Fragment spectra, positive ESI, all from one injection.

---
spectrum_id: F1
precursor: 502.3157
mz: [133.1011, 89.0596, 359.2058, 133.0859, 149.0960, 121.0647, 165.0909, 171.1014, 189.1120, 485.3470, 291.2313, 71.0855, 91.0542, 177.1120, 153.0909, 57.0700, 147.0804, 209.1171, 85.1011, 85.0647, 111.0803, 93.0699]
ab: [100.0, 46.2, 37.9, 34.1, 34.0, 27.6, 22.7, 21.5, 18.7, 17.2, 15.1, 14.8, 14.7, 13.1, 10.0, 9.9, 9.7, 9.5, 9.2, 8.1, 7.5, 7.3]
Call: [M+NH4]+ of C29H40O6; a weak lead is CCCc1ccc(C2OC(C(O)CO)C3OC(c4ccc(CCC)cc4)OC(CCC)C3O2)cc1 or something close to it. (p = 0.59). Retention 895 s.
Chance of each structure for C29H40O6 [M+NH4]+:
  CCCc1ccc(C2OC(C(O)CO)C3OC(c4ccc(CCC)cc4)OC(CCC)C3O2)cc1 0.24
  none of these 0.76
Peak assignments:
  57.0700 C4H9+
  71.0855 C5H11+
  85.0647 C5H9O+
  85.1011 C6H13+
  91.0542 C7H7+
  93.0699 C7H9+
  111.0803 C7H11O+
  121.0647 C8H9O+
  133.1011 C10H13+
  147.0804 C10H11O+
  149.0960 C10H13O+
  153.0909 C9H13O2+
  165.0909 C10H13O2+
  171.1014 C9H15O3+
  189.1120 C9H17O4+
  209.1171 C12H17O3+
  291.2313 C19H31O2+

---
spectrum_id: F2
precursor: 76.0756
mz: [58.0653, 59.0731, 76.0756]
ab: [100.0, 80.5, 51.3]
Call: [M+H]+ of C3H9NO; probably Trimethylamine N-oxide, C[N+](C)(C)[O-] or a near isomer. Likely class: Organonitrogen compounds. (p = 0.70). Retention 898 s.
Chance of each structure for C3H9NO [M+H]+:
  Trimethylamine N-oxide, C[N+](C)(C)[O-] 0.38
  none of these 0.62
Peak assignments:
  58.0653 C3H8N+
  76.0756 C3H10NO+ precursor

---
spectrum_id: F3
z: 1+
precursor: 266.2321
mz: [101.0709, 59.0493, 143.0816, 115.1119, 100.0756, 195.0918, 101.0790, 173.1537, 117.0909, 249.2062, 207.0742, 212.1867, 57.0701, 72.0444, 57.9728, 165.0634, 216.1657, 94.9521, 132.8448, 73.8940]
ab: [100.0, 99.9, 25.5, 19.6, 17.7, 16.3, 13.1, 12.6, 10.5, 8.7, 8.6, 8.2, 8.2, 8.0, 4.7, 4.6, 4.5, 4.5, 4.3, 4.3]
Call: Ion C13H32NO4+, likely [M+NH4]+ of C13H28O4; structure open. Likely class: Organooxygen compounds. (p = 0.97). Retention 899 s.
Chance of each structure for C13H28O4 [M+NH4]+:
  3-[3-(3-butoxypropoxy)propoxy]propan-1-ol, CCCCOCCCOCCCOCCCO 0.46
  Tri(propylene glycol) butyl ether, CCCCOCC(C)OCC(C)OCC(C)O 0.14
  2-[2-(2-butoxypropoxy)propoxy]propan-1-ol, CCCCOC(C)COC(C)COC(C)CO 0.05
  none of these 0.35
Peak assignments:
  57.0701 C4H9+
  59.0493 C3H7O+
  115.1119 C7H15O+
  117.0909 C6H13O2+
  173.1537 C10H21O2+
  249.2062 C13H29O4+

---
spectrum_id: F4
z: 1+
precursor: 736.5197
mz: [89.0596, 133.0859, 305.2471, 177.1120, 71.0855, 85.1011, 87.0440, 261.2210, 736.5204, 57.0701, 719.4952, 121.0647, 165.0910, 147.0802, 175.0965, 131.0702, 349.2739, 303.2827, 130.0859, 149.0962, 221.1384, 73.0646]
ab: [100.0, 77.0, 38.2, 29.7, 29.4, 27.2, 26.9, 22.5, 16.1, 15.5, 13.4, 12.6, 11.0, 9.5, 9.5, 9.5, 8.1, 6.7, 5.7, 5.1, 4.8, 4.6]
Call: Ion C38H74NO12+, likely [M+NH4]+ of C38H70O12; structure open. (p = 0.79). Retention 901 s.
Chance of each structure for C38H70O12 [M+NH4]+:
  CCCCCCCCCCc1ccc(OCCOCCOCCOCCOCCOCCOCCOCCOCCOCCOCCO)cc1 (in silico) 0.12
  none of these 0.88
Peak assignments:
  57.0701 C4H9+
  71.0855 C5H11+
  73.0646 C4H9O+
  85.1011 C6H13+
  87.0440 C4H7O2+
  89.0596 C4H9O2+
  121.0647 C8H9O+
  131.0702 C6H11O3+
  133.0859 C6H13O3+
  147.0802 C10H11O+
  149.0962 C10H13O+
  165.0910 C10H13O2+
  175.0965 C8H15O4+
  177.1120 C8H17O4+
  221.1384 C10H21O5+
  261.2210 C18H29O+
  305.2471 C20H33O2+
  349.2739 C22H37O3+
  719.4952 C38H71O12+
  736.5204 C38H74NO12+ precursor

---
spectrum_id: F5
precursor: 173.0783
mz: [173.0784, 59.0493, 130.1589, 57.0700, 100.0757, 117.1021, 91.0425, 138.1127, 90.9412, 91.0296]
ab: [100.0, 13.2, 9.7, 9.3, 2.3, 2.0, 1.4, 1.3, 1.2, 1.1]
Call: Best ion formula, uncertain: C6H14NaO4+. (p = 0.87). Retention 902 s.
Chance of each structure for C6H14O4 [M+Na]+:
  Triethylene glycol, OCCOCCOCCO 0.35
  none of these 0.65
Peak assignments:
  57.0700 C4H9+
  59.0493 C3H7O+
  173.0784 C6H14NaO4+ precursor

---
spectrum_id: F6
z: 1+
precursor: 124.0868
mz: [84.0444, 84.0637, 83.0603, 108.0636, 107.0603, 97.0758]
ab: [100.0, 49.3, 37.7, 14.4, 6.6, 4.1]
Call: Best ion formula, uncertain: C6H10N3+. Some main peaks are unassigned, so the spectrum may be mixed. Retention 905 s.

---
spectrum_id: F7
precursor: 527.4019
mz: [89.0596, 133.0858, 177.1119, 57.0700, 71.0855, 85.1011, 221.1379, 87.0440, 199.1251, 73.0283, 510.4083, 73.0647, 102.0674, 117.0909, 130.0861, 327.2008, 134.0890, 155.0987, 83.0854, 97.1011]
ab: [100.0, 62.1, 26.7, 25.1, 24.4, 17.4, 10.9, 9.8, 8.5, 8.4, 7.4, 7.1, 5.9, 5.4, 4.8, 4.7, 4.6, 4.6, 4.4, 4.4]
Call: Fragments with one fitting formula: 133.0858 C6H13O3+, 117.0909 C6H13O2+, 89.0596 C4H9O2+, 87.0440 C4H7O2+, 85.1011 C6H13+, 73.0647 C4H9O+, 73.0283 C3H5O2+, 71.0855 C5H11+, 57.0700 C4H9+. No confident formula. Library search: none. Retention 929 s.

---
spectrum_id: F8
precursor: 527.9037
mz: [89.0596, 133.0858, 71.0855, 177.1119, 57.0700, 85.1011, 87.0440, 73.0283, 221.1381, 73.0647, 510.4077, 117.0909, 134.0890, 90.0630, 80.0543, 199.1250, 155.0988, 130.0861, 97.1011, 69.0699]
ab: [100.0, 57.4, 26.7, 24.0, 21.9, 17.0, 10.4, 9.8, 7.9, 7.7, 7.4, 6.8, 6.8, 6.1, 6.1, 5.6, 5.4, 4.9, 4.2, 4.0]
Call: Fragments with one fitting formula: 133.0858 C6H13O3+, 117.0909 C6H13O2+, 89.0596 C4H9O2+, 87.0440 C4H7O2+, 85.1011 C6H13+, 73.0647 C4H9O+, 73.0283 C3H5O2+, 71.0855 C5H11+, 57.0700 C4H9+. No confident formula. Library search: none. Retention 929 s.

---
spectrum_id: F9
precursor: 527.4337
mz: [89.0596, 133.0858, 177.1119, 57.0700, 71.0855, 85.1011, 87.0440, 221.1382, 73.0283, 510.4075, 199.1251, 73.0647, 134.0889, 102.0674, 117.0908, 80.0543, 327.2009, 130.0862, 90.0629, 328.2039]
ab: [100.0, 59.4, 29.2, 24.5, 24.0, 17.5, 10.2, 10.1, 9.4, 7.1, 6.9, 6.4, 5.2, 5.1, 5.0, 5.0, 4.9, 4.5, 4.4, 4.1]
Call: [M+NH4]+ of C27H56O8; a weak lead is CCCCCCCCCCCCCOCCOCCOCCOCCOCCOCCOCCO or something close to it. Likely class: Organooxygen compounds. What was isolated is the M+1 isotope of that ion. (p = 0.61). Retention 930 s.

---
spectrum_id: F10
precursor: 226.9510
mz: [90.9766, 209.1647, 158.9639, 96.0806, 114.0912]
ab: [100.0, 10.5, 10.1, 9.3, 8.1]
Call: Reads as salt cluster ion (C3HO4F3Na3+). (p = 0.97). Retention 931 s.

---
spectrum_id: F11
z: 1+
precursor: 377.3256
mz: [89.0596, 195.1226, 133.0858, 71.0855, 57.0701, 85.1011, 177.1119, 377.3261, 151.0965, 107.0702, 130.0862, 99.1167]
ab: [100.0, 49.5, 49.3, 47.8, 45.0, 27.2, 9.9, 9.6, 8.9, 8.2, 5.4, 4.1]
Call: [M+H]+ of C21H44O5; a weak lead is 2-[2-[2-(2-tridecoxyethoxy)ethoxy]ethoxy]ethanol, CCCCCCCCCCCCCOCCOCCOCCOCCO or something close to it. Likely class: Organooxygen compounds. (p = 0.58). Retention 934 s.
Chance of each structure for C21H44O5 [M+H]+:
  2-[2-[2-(2-tridecoxyethoxy)ethoxy]ethoxy]ethanol, CCCCCCCCCCCCCOCCOCCOCCOCCO 0.58
  none of these 0.42
Peak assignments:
  57.0701 C4H9+
  71.0855 C5H11+
  85.1011 C6H13+
  99.1167 C7H15+
  107.0702 C4H11O3+
  151.0965 C6H15O4+
  195.1226 C8H19O5+
  377.3261 C21H45O5+ precursor

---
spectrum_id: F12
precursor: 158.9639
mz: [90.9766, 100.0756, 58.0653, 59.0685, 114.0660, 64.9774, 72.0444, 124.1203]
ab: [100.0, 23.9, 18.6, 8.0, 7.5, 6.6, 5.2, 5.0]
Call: No confident formula. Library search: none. Retention 941 s.

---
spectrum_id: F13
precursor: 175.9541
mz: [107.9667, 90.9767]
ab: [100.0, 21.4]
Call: Likely inorganic or metal-containing ion. (p = 0.65). Retention 943 s.

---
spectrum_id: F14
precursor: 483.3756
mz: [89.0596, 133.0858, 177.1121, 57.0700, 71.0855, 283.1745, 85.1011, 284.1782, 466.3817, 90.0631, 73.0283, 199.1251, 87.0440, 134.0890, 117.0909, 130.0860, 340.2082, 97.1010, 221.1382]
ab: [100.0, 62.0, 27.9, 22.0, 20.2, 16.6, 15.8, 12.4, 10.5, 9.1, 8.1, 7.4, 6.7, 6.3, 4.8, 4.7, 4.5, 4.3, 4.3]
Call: Fragments with one fitting formula: 133.0858 C6H13O3+, 89.0596 C4H9O2+, 87.0440 C4H7O2+, 85.1011 C6H13+, 73.0283 C3H5O2+, 71.0855 C5H11+, 57.0700 C4H9+. No confident formula. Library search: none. Retention 943 s.

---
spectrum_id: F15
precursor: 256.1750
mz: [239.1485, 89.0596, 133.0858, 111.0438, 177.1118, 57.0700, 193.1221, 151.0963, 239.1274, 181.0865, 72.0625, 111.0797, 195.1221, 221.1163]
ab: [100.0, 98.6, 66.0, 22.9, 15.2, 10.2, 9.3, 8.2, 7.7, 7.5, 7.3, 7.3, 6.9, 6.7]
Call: [M+NH4]+ of C10H22O6; probably pentaethylene glycol, OCCOCCOCCOCCOCCO or a near isomer. Likely class: Organooxygen compounds. (p = 0.73). Retention 944 s.
Chance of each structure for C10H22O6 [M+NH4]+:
  pentaethylene glycol, OCCOCCOCCOCCOCCO 0.45
  none of these 0.55
Peak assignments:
  57.0700 C4H9+
  89.0596 C4H9O2+
  111.0438 C6H7O2+
  111.0797 C7H11O+
  133.0858 C6H13O3+
  151.0963 C6H15O4+
  177.1118 C8H17O4+
  195.1221 C8H19O5+
  239.1485 C10H23O6+

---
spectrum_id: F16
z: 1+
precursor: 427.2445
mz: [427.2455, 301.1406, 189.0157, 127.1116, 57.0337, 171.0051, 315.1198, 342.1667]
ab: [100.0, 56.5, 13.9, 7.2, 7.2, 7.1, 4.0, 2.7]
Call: Ion C24H36NaO5+, likely [M+Na]+ of C24H36O5; structure open. Likely class: Benzene and substituted derivatives. (p = 0.86). Retention 947 s.
Chance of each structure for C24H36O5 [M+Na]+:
  2-O-octanoyl 1-O-octyl benzene-1,2-dicarboxylate, CCCCCCCCOC(=O)c1ccccc1C(=O)OC(=O)CCCCCCC 0.11
  CCCCC(CC)COC(=O)c1ccccc1C(=O)OCC(CC)CCC(C)=O (in silico) 0.06
  none of these 0.83
Peak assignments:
  57.0337 C3H5O+
  127.1116 C8H15O+
  189.0157 C8H6NaO4+
  301.1406 C16H22NaO4+
  315.1198 C16H20NaO5+
  427.2455 C24H36NaO5+ precursor

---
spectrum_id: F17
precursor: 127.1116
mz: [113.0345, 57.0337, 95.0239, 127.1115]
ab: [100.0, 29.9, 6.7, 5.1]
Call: Fragments with one fitting formula: 57.0337 C3H5O+. No confident formula. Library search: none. Retention 948 s.

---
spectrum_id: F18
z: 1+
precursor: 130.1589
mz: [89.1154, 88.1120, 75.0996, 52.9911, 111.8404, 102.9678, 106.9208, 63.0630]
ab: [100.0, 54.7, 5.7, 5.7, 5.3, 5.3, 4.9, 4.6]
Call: The ion is C8H20N+. Some main peaks are unassigned, so the spectrum may be mixed. Retention 949 s.

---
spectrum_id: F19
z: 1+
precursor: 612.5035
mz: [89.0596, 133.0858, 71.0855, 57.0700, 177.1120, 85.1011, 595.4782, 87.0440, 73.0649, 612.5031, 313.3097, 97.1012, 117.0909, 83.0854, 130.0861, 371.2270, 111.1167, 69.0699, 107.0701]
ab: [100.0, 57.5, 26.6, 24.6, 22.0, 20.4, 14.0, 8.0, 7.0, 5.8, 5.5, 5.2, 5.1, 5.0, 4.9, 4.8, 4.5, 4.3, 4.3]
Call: [M+NH4]+ of C32H66O9; a weak lead is CCCCCCCCCCCCCCCCOCCOCCOCCOCCOCCOCCOCCOCCO or something close to it. Likely class: Organooxygen compounds. (p = 0.69). Retention 952 s.
Chance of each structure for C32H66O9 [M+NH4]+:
  CCCCCCCCCCCCCCCCOCCOCCOCCOCCOCCOCCOCCOCCO 0.69
  none of these 0.31
Peak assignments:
  57.0700 C4H9+
  69.0699 C5H9+
  71.0855 C5H11+
  73.0649 C4H9O+
  83.0854 C6H11+
  85.1011 C6H13+
  87.0440 C4H7O2+
  97.1012 C7H13+
  107.0701 C4H11O3+
  111.1167 C8H15+
  117.0909 C6H13O2+
  313.3097 C20H41O2+
  371.2270 C16H35O9+
  595.4782 C32H67O9+
  612.5031 C32H70NO9+ precursor

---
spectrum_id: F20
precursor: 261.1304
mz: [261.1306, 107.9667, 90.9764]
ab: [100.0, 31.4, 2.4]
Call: The ion is C10H22NaO6+. Another ion of the same compound would help confirm this. Retention 954 s.

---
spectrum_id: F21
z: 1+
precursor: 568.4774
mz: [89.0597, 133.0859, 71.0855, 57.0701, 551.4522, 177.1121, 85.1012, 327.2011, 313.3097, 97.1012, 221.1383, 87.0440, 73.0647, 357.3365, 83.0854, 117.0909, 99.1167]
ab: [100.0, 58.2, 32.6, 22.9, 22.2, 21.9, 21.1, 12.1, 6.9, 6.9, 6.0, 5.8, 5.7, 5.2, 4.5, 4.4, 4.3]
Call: [M+NH4]+ of C30H62O8; a weak lead is CCCCCCCCCCCCCCCCOCCOCCOCCOCCOCCOCCOCCO or something close to it. Likely class: Organooxygen compounds. (p = 0.64). Retention 955 s.
Chance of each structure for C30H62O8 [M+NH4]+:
  CCCCCCCCCCCCCCCCOCCOCCOCCOCCOCCOCCOCCO 0.64
  none of these 0.36
Peak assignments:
  57.0701 C4H9+
  71.0855 C5H11+
  73.0647 C4H9O+
  83.0854 C6H11+
  85.1012 C6H13+
  87.0440 C4H7O2+
  97.1012 C7H13+
  99.1167 C7H15+
  117.0909 C6H13O2+
  327.2011 C14H31O8+
  551.4522 C30H63O8+

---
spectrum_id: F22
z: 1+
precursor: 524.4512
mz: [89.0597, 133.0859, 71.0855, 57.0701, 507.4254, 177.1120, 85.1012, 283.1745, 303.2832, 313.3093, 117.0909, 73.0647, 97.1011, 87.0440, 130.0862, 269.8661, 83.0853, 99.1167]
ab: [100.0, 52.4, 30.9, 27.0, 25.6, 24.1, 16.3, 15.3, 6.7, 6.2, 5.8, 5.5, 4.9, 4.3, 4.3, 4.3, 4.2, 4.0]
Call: [M+NH4]+ of C28H58O7; a weak lead is CCCCCCCCCCCCCCCCOCCOCCOCCOCCOCCOCCO or something close to it. Likely class: Organooxygen compounds. (p = 0.64). Retention 958 s.
Chance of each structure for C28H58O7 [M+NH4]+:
  CCCCCCCCCCCCCCCCOCCOCCOCCOCCOCCOCCO 0.64
  none of these 0.36
Peak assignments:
  57.0701 C4H9+
  71.0855 C5H11+
  73.0647 C4H9O+
  83.0853 C6H11+
  85.1012 C6H13+
  87.0440 C4H7O2+
  97.1011 C7H13+
  99.1167 C7H15+
  117.0909 C6H13O2+
  283.1745 C12H27O7+
  507.4254 C28H59O7+

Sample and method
Source: Komagataella phaffii
Instrument: Q Exactive HF
Method: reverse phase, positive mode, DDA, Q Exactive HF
Data set: Komagataella phaffii metabolites RP ACN
Keywords: yeast, RP, metabolites
Repository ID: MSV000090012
